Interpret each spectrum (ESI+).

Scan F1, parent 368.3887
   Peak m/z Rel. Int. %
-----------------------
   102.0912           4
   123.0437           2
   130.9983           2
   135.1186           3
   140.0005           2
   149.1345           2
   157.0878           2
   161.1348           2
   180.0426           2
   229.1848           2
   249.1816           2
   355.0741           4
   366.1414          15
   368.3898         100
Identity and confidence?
Best ion formula, uncertain: C24H50NO+. The call may need more than this one scan. Retention time: 566 s.

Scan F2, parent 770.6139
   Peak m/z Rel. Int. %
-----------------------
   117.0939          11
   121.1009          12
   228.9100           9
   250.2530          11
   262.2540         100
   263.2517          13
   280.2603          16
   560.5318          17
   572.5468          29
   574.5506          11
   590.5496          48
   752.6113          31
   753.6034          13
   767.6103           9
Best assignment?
Ion C44H84NO9+, likely [M+H]+ of C44H83NO9; structure open. A better scan would help confirm this. Retention time: 568 s.
Peaks: m/z 590.5496 C38H72NO3+ (C6H12O6 lost); m/z 560.5318 C41H68+•; m/z 262.2540 C18H32N+; m/z 250.2530 C17H32N+; m/z 121.1009 C9H13+

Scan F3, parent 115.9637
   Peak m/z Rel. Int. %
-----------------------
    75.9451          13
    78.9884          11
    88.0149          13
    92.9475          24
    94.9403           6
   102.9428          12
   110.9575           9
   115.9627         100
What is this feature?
Likely inorganic or metal-containing ion. A better scan would help confirm this. Retention time: 568 s.

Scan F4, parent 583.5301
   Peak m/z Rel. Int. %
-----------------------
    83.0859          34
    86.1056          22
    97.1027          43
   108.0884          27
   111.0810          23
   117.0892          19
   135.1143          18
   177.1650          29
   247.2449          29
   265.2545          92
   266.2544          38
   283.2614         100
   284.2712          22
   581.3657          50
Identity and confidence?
Best ion formula, uncertain: C36H71O5+. Retention time: 570 s.

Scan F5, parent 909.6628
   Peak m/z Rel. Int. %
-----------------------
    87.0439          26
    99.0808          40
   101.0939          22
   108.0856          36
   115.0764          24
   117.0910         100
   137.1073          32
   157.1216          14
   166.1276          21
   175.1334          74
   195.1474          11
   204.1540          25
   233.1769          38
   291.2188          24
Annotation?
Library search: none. No formula scored well. Low-mass fragments fit 137.1073 C8H13N2+, 117.0910 C6H13O2+, 99.0808 C6H11O+, 87.0439 C4H7O2+. Retention time: 572 s.

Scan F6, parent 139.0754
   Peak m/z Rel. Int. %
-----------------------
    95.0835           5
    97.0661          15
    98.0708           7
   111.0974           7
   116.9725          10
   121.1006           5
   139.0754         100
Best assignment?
Ion C8H11O2+, likely [M+H]+ of C8H10O2; structure open. Retention time: 574 s.

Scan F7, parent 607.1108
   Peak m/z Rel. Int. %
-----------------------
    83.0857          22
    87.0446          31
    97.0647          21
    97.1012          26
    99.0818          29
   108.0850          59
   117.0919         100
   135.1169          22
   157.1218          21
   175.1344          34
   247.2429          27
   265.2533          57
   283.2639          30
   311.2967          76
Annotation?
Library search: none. No formula scored well. Low-mass fragments fit 135.1169 C10H15+, 97.1012 C7H13+, 97.0647 C6H9O+, 87.0446 C4H7O2+, 83.0857 C6H11+. Retention time: 576 s.

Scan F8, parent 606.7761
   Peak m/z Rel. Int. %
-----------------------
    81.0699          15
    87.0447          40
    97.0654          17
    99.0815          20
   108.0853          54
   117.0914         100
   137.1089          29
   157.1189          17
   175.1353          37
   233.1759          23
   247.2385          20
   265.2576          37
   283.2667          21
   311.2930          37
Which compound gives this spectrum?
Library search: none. No formula scored well. Low-mass fragments fit 117.0914 C6H13O2+, 97.0654 C6H9O+, 87.0447 C4H7O2+, 81.0699 C6H9+. Retention time: 576 s.

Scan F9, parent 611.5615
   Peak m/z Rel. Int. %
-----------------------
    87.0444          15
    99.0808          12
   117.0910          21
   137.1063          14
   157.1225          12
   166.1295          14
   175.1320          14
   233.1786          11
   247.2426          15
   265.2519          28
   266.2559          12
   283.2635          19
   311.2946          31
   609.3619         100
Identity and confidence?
Best ion formula, uncertain: C38H75O5+. Retention time: 579 s.

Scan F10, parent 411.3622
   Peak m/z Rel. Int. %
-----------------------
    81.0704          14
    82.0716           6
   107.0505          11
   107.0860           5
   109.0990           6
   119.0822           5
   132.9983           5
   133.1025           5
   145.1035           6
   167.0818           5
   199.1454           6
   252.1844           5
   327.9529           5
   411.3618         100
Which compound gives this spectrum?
Best ion formula, uncertain: C29H47O+. A better scan would help confirm this. Retention time: 580 s.

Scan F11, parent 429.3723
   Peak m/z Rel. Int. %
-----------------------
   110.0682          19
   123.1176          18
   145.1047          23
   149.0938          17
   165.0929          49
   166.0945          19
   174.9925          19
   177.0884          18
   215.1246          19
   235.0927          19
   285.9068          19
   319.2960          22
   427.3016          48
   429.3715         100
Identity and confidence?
Ion formula C29H49O2+; adduct and structure open. A better scan would help confirm this. Much of the strong signal is not assigned to this ion. Retention time: 580 s.

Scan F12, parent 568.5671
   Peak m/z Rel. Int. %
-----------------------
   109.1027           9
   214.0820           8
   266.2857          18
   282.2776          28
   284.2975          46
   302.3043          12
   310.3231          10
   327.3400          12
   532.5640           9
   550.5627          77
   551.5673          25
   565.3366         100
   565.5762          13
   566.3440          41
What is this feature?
Ion formula C36H74NO3+; adduct and structure open. Retention time: 581 s.

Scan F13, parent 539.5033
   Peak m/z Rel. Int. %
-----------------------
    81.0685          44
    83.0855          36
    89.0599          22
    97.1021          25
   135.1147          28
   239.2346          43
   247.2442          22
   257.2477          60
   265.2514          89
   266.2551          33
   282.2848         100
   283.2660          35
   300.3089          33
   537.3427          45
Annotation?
Ion formula C34H67O4+; adduct and structure open. Retention time: 583 s.

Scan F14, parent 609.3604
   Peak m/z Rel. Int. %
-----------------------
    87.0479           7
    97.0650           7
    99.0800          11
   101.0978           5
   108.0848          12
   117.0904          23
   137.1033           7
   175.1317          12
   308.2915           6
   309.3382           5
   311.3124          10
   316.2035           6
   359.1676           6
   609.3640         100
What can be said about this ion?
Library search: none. No formula scored well. Low-mass fragments fit 97.0650 C6H9O+. Retention time: 583 s.

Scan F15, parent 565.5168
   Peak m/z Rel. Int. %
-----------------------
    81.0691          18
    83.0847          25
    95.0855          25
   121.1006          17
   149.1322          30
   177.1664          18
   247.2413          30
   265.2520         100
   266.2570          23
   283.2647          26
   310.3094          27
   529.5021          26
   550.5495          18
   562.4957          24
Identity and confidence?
Ion formula C36H69O4+; adduct and structure open. A better scan would help confirm this. Retention time: 584 s.
Peaks: m/z 265.2520 C18H33O+; m/z 247.2413 C18H31+; m/z 149.1322 C11H17+; m/z 121.1006 C9H13+; m/z 95.0855 C7H11+; m/z 83.0847 C6H11+; m/z 81.0691 C6H9+

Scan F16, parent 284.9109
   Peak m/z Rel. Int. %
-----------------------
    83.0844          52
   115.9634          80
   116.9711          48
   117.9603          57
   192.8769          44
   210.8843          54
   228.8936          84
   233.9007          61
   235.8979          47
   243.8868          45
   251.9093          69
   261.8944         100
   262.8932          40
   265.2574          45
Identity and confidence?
Likely inorganic or metal-containing ion. Retention time: 587 s.

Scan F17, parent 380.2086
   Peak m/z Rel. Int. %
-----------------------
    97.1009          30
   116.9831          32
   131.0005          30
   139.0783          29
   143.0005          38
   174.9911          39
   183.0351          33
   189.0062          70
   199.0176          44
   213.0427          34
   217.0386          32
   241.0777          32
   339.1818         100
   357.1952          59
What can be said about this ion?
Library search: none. No formula scored well. Low-mass fragments fit 97.1009 C7H13+. Retention time: 588 s.

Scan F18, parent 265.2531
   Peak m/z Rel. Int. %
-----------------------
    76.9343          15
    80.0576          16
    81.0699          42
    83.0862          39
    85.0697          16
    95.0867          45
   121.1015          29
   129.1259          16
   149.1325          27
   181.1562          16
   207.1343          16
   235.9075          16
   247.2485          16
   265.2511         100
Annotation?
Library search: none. No formula scored well. Low-mass fragments fit 149.1325 C11H17+, 121.1015 C9H13+, 83.0862 C6H11+, 81.0699 C6H9+. Retention time: 590 s.

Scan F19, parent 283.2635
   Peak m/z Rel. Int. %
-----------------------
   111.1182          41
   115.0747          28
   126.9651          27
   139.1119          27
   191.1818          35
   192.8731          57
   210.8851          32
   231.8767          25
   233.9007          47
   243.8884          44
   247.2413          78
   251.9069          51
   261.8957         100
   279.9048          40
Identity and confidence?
Best ion formula, uncertain: C18H35O2+. Much of the strong signal is not assigned to this ion. Retention time: 590 s.

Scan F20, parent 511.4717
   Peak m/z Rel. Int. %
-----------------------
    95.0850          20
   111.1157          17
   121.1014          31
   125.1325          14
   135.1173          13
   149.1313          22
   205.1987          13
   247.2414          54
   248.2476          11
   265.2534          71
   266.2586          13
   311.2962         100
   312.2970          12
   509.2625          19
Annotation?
Ion formula C32H63O4+; adduct and structure open. Retention time: 592 s.

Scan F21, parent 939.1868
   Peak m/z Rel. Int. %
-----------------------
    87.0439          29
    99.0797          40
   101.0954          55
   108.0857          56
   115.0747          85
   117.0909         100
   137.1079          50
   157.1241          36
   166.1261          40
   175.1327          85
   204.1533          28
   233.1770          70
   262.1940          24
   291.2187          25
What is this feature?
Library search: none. No formula scored well. Low-mass fragments fit 137.1079 C8H13N2+, 117.0909 C6H13O2+, 87.0439 C4H7O2+. Retention time: 592 s.

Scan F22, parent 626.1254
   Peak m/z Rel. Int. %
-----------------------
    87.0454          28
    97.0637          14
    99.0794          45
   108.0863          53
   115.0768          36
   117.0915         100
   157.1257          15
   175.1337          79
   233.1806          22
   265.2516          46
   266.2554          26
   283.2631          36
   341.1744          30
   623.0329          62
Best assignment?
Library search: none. No formula scored well. Low-mass fragments fit 117.0915 C6H13O2+. Retention time: 592 s.

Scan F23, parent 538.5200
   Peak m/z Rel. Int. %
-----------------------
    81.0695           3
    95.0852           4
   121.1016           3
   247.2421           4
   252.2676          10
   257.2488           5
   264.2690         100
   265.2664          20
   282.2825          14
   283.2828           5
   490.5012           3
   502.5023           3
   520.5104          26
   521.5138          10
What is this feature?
Tentatively the lipid Cer 34:1;O2 (C34H67NO3, [M+H]+). Retention time: 593 s.
Peaks: m/z 520.5104 C34H66NO2+ (H2O lost); m/z 264.2690 C18H34N+; m/z 257.2488 C16H33O2+

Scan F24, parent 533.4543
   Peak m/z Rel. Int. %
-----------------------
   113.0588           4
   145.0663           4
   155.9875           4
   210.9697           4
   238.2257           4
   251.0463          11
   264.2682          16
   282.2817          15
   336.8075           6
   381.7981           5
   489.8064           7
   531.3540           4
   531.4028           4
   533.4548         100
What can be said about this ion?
Best ion formula, uncertain: C29H61N2O6+. A better scan would help confirm this. Retention time: 596 s.

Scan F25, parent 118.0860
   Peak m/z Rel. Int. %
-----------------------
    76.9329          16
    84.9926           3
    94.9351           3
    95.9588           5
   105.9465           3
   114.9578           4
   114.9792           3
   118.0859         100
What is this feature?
Ion formula C5H12NO2+; adduct and structure open. A better scan would help confirm this. Retention time: 600 s.

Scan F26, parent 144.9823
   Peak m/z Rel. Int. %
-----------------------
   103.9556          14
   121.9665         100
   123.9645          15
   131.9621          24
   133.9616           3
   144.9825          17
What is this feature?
Likely inorganic or metal-containing ion. Retention time: 601 s.

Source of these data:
Species: Homo sapiens
Mass spectrometer: maXis
Recent antibiotic use: <1 week
Material: stool
Extract: ethanol extraction
Study: CMI - UVA Fecal Metabolomics 10.11.2018
Keywords: CMI, GNPS, Fecal, Metabolomics
MassIVE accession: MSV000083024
